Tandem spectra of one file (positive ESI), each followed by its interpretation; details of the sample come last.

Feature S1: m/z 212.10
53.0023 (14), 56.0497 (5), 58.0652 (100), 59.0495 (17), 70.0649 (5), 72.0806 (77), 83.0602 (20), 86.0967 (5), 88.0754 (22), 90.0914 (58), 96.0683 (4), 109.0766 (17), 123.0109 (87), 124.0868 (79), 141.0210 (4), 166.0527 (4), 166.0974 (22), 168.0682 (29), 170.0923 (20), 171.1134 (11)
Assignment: Best ion formula, uncertain: C11H15O4+. What was isolated is the M+1 isotope of that ion. Retention time: 4.6 min.

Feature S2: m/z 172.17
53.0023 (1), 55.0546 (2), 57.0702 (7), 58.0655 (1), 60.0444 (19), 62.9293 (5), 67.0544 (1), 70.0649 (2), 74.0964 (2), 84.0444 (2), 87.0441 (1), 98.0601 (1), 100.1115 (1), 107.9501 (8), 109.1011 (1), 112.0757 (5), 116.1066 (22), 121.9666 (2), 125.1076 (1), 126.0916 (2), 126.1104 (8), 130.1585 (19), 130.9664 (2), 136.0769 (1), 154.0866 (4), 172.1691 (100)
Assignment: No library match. Formula: undetermined. By mass alone: 116.1066 C6H14NO+, 74.0964 C4H12N+, 70.0649 C4H8N+, 60.0444 C2H6NO+, 58.0655 C3H8N+, 57.0702 C4H9+, 55.0546 C4H7+. Retention time: 4.8 min.

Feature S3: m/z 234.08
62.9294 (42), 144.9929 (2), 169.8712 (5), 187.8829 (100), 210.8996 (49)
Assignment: Reads as inorganic or metal-containing ion. Estimated probability 0.80. Retention time: 4.7 min.

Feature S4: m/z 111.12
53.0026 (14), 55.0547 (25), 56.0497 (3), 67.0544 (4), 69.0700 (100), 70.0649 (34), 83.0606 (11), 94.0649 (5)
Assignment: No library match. Formula: undetermined. Retention time: 4.7 min.

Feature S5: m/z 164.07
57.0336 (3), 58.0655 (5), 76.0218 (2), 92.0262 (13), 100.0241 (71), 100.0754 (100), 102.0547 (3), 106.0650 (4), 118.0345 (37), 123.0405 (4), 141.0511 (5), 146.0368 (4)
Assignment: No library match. Formula: undetermined. By mass alone: 100.0754 C5H10NO+, 58.0655 C3H8N+. Retention time: 4.8 min.

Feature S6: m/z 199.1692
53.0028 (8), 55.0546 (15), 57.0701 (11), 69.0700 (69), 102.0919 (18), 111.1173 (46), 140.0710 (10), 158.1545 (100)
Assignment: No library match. Formula: undetermined. By mass alone: 69.0700 C5H9+, 57.0701 C4H9+, 55.0546 C4H7+. Retention time: 4.7 min.

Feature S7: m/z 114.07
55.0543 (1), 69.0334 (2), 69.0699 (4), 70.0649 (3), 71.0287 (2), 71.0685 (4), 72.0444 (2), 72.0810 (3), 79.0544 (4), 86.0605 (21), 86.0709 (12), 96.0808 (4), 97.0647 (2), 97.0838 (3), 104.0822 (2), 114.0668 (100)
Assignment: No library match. Formula: undetermined. Retention time: 4.7 min.

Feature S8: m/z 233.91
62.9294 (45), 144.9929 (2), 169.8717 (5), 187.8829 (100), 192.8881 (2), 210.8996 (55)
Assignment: Reads as inorganic or metal-containing ion. Estimated probability 0.80. Retention time: 4.7 min.

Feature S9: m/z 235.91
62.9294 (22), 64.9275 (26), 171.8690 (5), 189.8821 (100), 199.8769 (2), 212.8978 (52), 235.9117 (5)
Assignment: Reads as inorganic or metal-containing ion. Estimated probability 0.80. Retention time: 4.7 min.

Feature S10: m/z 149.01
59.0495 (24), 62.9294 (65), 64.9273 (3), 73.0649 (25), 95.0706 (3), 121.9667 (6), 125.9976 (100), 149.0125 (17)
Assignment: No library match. Formula: undetermined. Retention time: 4.8 min.

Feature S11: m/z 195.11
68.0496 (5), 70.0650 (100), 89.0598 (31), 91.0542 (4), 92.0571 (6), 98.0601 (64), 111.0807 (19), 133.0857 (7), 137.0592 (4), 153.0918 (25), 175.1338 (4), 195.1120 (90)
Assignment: The ion at 98.0601 would be the monomer if this is a proton-bound dimer. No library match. Formula: undetermined. By mass alone: 133.0857 C6H13O3+, 111.0807 C7H11O+, 98.0601 C5H8NO+, 89.0598 C4H9O2+, 70.0650 C4H8N+, 68.0496 C4H6N+. Often a marker: 89.0598 (polyethylene glycol unit), 70.0650 (proline immonium); isomers are possible. Retention time: 4.7 min.

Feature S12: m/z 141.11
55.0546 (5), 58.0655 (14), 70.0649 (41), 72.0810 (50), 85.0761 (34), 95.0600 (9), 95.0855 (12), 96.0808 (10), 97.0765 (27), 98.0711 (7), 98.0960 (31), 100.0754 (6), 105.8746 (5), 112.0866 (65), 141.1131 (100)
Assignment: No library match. Formula: undetermined. By mass alone: 72.0810 C4H10N+, 58.0655 C3H8N+. Retention time: 4.7 min.

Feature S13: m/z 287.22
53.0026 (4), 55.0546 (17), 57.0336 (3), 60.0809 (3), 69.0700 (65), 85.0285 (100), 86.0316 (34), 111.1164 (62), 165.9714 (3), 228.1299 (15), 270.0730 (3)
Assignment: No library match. Formula: undetermined. By mass alone: 111.1164 C8H15+, 85.0285 C4H5O2+, 69.0700 C5H9+, 55.0546 C4H7+. Often a marker: 85.0285 (the acylcarnitine marker); isomers are possible. Retention time: 4.7 min.

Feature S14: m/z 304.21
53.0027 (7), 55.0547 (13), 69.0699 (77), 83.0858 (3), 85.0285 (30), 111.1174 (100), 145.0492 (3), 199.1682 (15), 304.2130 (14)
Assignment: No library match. Formula: undetermined. By mass alone: 85.0285 C4H5O2+, 69.0699 C5H9+. Retention time: 4.7 min.

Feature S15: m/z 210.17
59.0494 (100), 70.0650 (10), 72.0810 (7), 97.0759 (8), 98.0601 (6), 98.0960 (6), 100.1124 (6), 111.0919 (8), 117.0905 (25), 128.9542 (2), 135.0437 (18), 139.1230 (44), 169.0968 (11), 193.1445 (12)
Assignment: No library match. Formula: undetermined. By mass alone: 139.1230 C8H15N2+, 111.0919 C6H11N2+, 97.0759 C5H9N2+. Retention time: 4.7 min.

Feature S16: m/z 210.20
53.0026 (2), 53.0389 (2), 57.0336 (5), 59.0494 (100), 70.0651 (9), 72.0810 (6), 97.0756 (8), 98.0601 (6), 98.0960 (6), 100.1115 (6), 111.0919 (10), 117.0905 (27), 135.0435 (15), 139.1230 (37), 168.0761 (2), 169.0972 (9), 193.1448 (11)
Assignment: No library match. Formula: undetermined. Retention time: 4.6 min.

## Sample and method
Sample origin: Homo sapiens
Mass spectrometer: Q Exactive
Preparation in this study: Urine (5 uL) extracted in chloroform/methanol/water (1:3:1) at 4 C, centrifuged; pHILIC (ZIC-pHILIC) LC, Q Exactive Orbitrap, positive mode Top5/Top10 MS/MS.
Method: pHILIC, Q Exactive, positive mode MS/MS
Material: urine
Smoking: ExSmoker
Extract: chloroform/methanol/water (1:3:1)
Clinical group: resistant hypertension patients
Study: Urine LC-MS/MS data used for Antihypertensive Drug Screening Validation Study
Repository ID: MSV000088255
